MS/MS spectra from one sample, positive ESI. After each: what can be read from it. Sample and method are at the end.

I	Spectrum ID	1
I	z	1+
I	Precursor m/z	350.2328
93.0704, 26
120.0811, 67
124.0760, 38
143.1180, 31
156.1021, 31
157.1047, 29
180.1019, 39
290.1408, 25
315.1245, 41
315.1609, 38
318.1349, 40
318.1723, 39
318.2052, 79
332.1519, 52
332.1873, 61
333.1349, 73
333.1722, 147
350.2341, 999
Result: Best ion formula, uncertain: C20H32NO4+. Observed at 5.0 min.

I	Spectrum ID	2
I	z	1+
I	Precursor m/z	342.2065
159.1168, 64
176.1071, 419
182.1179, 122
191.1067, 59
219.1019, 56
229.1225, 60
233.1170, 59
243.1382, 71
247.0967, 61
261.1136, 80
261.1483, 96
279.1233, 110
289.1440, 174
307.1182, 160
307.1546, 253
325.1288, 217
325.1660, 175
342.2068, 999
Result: Best ion formula, uncertain: C21H28NO3+. Observed at 5.2 min.

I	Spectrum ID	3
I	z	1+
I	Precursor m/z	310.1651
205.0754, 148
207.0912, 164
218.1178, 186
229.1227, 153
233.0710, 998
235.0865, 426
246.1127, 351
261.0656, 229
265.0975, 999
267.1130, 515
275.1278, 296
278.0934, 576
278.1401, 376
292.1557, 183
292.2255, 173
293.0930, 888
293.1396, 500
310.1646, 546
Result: Best ion formula, uncertain: C16H24NO5+. Observed at 5.2 min.

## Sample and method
Source given for the study: environmental samples
MS platform: Q Exactive
Material: seawater dissolved organic matter
Setting: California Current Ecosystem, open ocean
Extract: solid-phase extraction, PPL cartridge
Title: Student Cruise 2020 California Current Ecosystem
Tags: DOM, Ocean, CCE
MassIVE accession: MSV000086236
